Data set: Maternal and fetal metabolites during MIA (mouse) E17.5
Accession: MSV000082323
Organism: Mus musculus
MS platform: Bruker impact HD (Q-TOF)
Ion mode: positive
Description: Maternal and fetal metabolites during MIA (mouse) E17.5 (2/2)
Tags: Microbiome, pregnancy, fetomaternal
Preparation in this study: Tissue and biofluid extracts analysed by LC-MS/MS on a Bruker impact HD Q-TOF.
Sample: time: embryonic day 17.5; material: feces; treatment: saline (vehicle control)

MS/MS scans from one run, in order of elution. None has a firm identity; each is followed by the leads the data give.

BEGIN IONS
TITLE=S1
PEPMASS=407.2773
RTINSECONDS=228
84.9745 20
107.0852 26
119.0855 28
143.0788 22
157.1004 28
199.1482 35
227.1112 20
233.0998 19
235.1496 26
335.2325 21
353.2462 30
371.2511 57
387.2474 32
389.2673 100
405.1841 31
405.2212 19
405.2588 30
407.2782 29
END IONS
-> Ion formula C24H39O5+; adduct and structure open. Much of the strong signal is not assigned to this ion.

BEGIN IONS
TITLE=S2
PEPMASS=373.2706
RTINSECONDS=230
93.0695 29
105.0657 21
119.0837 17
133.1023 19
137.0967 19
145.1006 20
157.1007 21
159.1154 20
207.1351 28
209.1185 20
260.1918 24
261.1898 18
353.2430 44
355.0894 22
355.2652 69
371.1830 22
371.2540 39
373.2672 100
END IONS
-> Low-mass fragments fit 157.1007 C12H13+, 145.1006 C11H13+, 93.0695 C7H9+.

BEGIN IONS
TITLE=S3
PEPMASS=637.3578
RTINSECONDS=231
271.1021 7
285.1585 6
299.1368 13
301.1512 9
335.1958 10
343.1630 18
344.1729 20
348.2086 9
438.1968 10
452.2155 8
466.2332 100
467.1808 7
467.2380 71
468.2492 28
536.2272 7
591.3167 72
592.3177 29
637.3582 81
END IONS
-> Best ion formula, uncertain: C35H49N4O7+.
Fragment ions: 637.3582 C35H49N4O7+ precursor; 591.3167 C33H43N4O6+; 468.2492 C26H34N3O5+; 467.2380 C28H35O6+; 467.1808 C25H27N2O7+; 466.2332 C26H32N3O5+; 452.2155 C25H30N3O5+; 344.1729 C22H22N3O+; 343.1630 C19H23N2O4+; 335.1958 C18H27N2O4+; 299.1368 C17H19N2O3+; 285.1585 C17H21N2O2+; 271.1021 C10H15N4O5+

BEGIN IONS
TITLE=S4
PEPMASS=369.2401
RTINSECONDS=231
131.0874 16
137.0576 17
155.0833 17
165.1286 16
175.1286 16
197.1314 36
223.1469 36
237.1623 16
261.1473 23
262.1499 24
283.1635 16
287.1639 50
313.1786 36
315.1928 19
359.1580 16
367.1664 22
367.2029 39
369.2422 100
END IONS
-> Best ion formula, uncertain: C24H33O3+. This scan alone may not settle the call. Much of the strong signal is not assigned to this ion.

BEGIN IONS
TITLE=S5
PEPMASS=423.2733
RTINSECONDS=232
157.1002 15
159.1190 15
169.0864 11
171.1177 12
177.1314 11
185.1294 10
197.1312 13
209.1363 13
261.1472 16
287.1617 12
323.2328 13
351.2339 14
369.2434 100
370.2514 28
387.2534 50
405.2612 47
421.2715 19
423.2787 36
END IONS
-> Ion formula C24H39O6+; adduct and structure open. This scan alone may not settle the call.

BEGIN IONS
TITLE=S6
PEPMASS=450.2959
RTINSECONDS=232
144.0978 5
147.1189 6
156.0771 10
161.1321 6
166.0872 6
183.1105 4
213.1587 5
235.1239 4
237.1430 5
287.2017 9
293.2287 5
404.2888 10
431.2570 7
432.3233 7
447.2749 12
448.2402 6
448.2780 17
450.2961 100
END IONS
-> Best ion formula, uncertain: C22H45NO6P+. The call may need more than this one scan.

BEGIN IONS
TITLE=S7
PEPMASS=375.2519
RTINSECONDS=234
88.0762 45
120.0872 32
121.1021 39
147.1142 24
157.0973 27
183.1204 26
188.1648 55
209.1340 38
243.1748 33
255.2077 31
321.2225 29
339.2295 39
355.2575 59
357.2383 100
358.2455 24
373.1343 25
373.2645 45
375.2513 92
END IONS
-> Ion C23H35O4+, likely [M+H]+ of C23H34O4; structure open.

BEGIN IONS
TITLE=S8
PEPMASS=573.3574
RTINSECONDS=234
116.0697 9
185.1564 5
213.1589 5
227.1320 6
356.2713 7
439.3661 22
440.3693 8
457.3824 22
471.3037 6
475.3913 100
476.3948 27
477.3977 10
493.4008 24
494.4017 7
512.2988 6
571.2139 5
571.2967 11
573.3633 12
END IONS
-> Ion C29H53N2O7S+, likely [M+H]+ of C29H52N2O7S; structure open.
